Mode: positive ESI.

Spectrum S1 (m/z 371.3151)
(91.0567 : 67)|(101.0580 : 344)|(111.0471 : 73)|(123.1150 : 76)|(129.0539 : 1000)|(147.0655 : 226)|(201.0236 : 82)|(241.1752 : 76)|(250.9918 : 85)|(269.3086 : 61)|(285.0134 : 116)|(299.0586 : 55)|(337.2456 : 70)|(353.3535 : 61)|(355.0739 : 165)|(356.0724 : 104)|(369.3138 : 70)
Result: The ion is C22H43O4+. A better scan would help confirm this. (p = 0.96). Retention 501 s.
Peak formulas, by exact mass: 129.0539 C6H9O3+; 147.0655 C6H11O4+

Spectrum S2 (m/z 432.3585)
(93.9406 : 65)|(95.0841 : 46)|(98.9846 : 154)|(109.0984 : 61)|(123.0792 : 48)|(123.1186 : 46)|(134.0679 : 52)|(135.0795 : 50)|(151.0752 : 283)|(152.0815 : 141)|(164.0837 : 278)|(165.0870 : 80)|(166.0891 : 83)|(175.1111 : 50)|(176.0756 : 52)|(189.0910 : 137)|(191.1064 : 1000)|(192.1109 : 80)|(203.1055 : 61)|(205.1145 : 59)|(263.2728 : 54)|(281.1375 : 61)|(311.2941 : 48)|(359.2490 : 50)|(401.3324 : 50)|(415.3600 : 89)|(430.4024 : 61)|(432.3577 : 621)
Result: Candidate ion formulas, none certain: C26H46N3O2+ (score 0.15, explains 44%). Retention 504 s.

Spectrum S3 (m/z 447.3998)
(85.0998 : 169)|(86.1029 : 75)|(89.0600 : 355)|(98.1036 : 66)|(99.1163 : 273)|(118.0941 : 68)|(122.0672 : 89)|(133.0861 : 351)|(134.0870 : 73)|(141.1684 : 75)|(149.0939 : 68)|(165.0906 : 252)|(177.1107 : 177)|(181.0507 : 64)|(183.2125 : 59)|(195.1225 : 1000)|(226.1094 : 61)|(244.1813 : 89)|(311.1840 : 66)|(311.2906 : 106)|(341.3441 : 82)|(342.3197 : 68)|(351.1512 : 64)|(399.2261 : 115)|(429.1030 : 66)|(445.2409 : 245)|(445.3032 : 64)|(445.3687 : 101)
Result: Small ions: 133.0861 C6H13O3+, 99.1163 C7H15+, 89.0600 C4H9O2+. Commonly read as 133.0861 (polyethylene glycol unit), 89.0600 (polyethylene glycol unit), though other structures fit. Retention 512 s.

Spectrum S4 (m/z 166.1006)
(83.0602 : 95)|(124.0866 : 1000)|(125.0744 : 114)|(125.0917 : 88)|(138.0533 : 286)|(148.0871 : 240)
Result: No confident match or formula. Retention 507 s.

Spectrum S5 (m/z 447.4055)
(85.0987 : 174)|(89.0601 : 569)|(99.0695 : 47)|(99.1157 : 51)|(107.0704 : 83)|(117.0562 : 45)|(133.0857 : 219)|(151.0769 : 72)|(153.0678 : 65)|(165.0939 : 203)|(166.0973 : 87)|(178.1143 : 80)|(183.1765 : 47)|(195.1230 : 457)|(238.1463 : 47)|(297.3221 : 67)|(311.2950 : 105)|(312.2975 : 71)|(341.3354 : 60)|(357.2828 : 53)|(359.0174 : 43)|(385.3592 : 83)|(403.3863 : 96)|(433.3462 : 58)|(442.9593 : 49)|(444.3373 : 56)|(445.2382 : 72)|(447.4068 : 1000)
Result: Small ions: 133.0857 C6H13O3+, 107.0704 C4H11O3+, 89.0601 C4H9O2+. Commonly read as 133.0857 (polyethylene glycol unit), 89.0601 (polyethylene glycol unit), though other structures fit. Retention 512 s.

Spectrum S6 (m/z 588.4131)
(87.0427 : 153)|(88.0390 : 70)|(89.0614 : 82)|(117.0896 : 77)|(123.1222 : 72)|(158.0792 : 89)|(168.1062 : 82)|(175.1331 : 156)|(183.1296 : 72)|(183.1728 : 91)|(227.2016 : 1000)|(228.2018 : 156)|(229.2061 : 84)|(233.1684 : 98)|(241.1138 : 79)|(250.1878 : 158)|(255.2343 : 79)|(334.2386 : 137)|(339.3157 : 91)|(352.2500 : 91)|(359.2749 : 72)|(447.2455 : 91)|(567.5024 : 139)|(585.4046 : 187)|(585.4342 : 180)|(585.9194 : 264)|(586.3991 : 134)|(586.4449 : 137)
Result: Best ion formula, uncertain: C31H58NO9+. A better scan would help confirm this. Retention 513 s.

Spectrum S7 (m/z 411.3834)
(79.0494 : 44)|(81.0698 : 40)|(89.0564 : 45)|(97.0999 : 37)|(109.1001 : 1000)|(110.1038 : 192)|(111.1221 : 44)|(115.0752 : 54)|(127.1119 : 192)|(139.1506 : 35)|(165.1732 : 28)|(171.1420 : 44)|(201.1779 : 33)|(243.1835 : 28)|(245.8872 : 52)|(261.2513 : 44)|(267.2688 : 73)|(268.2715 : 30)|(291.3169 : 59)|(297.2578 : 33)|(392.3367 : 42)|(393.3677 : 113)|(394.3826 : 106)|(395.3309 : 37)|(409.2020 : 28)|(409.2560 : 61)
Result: Likely formula C26H50O3 ([M+H]+, ion C26H51O3+). A better scan would help confirm this. (p = 0.72). Retention 501 s.
Peak formulas, by exact mass: 81.0698 C6H9+; 109.1001 C8H13+; 115.0752 C6H11O2+; 127.1119 C8H15O+; 267.2688 C18H35O+ (C8H16O2 lost)

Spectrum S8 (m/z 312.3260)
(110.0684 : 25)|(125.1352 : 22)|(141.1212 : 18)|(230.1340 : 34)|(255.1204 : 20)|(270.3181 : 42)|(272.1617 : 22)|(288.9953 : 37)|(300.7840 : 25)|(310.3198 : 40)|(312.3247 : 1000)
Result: The ion is C20H42NO+. A better scan would help confirm this. Retention 496 s.

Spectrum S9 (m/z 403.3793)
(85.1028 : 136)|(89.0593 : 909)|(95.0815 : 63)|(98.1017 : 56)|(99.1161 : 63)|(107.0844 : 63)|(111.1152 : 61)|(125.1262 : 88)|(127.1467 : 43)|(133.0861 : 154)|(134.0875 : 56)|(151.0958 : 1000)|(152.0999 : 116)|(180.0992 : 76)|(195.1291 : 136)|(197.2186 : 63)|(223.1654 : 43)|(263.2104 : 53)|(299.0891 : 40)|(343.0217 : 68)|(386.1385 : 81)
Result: Likely formula C24H50O4 ([M+H]+, ion C24H51O4+). A better scan would help confirm this. (p = 0.87). Retention 513 s.
Peak formulas, by exact mass: 99.1161 C7H15+; 107.0844 C8H11+; 151.0958 C6H15O4+
Structure candidates for C24H50O4 [M+H]+, most likely first: 2-[2-(2-octadecoxyethoxy)ethoxy]ethanol, CCCCCCCCCCCCCCCCCCOCCOCCOCCO 31%; not listed 69%

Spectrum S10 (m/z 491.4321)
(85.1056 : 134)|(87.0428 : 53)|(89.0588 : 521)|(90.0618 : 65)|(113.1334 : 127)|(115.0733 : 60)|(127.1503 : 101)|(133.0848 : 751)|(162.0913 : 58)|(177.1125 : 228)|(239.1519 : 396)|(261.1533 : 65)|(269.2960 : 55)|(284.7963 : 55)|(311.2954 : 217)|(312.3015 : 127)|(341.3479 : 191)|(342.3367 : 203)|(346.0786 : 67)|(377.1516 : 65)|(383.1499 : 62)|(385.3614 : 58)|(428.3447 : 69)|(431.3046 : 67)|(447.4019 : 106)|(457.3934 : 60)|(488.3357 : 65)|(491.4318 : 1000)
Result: The ion is C28H59O6+. A better scan would help confirm this. (p = 0.93). Retention 510 s.
Peak formulas, by exact mass: 447.4019 C26H55O5+ (C2H4O lost); 491.4318 C28H59O6+ (precursor)
Structure candidates for C28H58O6 [M+H]+, most likely first: 2-[2-[2-[2-(2-octadecoxyethoxy)ethoxy]ethoxy]ethoxy]ethanol, CCCCCCCCCCCCCCCCCCOCCOCCOCCOCCOCCO 31%; CCCCCCCCCCOCCOCCOCCOCCOCCOCCCCCCCC 10%; CCCCCCCCCCCCOCCOCCOCCOCCOCCOCCCCCC 5%; CCCCCCCCCCCCCOCCOCCOCCOCCOCCOCCCCC 4%; CCCCCCCCCC(CCCCCCC)COCCOCCOCCOCCOCCO 3%; not listed 47%

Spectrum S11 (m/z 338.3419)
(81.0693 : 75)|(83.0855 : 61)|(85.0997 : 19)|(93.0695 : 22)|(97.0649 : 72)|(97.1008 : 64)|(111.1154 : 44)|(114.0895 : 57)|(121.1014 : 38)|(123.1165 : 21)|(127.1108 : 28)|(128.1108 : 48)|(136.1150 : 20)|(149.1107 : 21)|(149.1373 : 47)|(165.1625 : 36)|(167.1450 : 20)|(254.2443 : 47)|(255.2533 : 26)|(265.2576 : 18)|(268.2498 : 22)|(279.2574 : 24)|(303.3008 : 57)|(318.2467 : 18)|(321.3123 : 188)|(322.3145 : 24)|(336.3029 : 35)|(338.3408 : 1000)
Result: The ion is C22H44NO+. Retention 500 s.

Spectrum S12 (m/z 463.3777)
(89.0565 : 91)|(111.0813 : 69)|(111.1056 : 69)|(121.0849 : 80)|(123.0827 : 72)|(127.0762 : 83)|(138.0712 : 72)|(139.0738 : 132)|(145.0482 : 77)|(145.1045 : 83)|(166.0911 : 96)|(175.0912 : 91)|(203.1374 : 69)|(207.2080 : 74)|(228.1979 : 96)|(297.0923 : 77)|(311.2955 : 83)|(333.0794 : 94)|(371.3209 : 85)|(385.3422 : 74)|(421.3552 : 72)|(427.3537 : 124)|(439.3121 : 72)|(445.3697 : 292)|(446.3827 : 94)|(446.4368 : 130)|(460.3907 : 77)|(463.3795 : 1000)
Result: Best ion formula, uncertain: C29H51O4+. Retention 509 s.

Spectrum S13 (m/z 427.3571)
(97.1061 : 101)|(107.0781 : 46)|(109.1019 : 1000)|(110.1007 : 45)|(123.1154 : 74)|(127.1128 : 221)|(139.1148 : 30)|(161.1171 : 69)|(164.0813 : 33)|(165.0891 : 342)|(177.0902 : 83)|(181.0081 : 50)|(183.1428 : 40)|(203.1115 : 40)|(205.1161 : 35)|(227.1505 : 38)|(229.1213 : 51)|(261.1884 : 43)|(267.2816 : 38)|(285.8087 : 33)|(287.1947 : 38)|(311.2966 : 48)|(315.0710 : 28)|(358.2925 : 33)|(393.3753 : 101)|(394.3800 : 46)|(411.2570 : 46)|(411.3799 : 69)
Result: Best ion formula, uncertain: C29H47O2+. A better scan would help confirm this. (p = 0.78). Retention 503 s.
Peak formulas, by exact mass: 109.1019 C8H13+; 177.0902 C11H13O2+; 229.1213 C15H17O2+ (C14H30 lost)
Structure candidates for C29H46O2 [M+H]+, most likely first: 6-Hydroxystigmasta-4,22-dien-3-one, CCC(C=CC(C)C1CCC2C3CC(O)C4=CC(=O)CCC4(C)C3CCC12C)C(C)C 10%; 7-Oxostigmasterol, CCC(C=CC(C)C1CCC2C3C(=O)C=C4CC(O)CCC4(C)C3CCC12C)C(C)C 8%; CC(CCC(C)C1CCC2C3C(=O)C=C4CC(O)CCC4(C)C3CCC12C)C1CC1C 4%; CCC(C)=C(C)CCC(C)C1CCC2C3C(=O)C=C4CC(O)CCC4(C)C3CCC12C 4%; not listed 74%

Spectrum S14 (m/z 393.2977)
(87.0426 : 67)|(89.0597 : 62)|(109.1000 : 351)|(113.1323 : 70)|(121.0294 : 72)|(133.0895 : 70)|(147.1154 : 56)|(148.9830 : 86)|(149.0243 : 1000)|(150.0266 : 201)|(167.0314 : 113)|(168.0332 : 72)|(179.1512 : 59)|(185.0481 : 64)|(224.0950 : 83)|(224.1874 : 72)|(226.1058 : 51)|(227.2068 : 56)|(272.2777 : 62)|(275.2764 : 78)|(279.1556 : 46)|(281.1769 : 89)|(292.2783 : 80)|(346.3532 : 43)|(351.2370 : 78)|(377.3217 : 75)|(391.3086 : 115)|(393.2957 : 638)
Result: Small ions: 113.1323 C8H17+, 89.0597 C4H9O2+. Retention 501 s.

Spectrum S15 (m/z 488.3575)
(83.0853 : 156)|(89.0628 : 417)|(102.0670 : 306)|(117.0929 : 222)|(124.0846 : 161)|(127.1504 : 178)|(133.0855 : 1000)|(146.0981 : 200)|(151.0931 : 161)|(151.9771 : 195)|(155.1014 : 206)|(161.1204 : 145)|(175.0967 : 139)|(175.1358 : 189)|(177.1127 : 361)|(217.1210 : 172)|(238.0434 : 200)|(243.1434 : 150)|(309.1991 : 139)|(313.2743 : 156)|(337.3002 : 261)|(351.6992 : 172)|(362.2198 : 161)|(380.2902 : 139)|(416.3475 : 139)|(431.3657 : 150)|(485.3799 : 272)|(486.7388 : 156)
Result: Best ion formula, uncertain: C26H50NO7+. Retention 495 s.

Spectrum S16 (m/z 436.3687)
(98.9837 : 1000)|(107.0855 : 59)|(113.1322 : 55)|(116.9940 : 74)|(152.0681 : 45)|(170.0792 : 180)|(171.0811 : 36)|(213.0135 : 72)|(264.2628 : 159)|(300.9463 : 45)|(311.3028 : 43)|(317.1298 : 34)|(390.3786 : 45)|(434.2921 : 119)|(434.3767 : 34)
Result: Small ions: 113.1322 C8H17+, 107.0855 C8H11+. Retention 498 s.

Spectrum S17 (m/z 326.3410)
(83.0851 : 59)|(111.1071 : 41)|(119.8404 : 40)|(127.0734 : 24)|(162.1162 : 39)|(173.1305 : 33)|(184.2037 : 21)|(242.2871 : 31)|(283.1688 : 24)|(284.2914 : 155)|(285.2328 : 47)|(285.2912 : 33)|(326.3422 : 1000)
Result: The ion is C21H44NO+. A better scan would help confirm this. Retention 506 s.

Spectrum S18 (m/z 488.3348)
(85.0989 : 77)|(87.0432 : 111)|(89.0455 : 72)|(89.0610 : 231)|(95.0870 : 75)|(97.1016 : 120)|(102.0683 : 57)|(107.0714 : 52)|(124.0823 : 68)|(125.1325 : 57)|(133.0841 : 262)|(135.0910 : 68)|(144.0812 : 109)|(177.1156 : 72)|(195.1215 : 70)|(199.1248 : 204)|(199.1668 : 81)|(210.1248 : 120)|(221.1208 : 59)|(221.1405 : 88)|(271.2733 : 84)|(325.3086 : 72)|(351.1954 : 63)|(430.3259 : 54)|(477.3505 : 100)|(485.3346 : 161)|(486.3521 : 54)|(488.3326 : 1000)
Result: Best ion formula, uncertain: C27H47NNaO5+. This ion alone may not settle the call. Retention 495 s.

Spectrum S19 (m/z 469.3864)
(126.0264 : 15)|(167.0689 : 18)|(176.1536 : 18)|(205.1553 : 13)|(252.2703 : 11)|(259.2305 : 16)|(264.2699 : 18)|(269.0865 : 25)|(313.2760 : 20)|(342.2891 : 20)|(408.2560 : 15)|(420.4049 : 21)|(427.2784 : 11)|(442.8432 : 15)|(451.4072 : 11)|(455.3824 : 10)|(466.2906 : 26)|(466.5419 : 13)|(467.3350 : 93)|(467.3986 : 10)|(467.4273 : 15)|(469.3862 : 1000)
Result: Best ion formula, uncertain: C26H54NaO5+. This ion alone may not settle the call. Retention 510 s.

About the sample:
Organism: Homo sapiens
Instrument: maXis impact HD
Material: stool (fecal swab)
Method: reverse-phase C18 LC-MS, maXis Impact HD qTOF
Extract: 90% ethanol-water
Study: American Gut Phase 1 - Metabolomics
Keywords: human, stool, fecal, metabolome
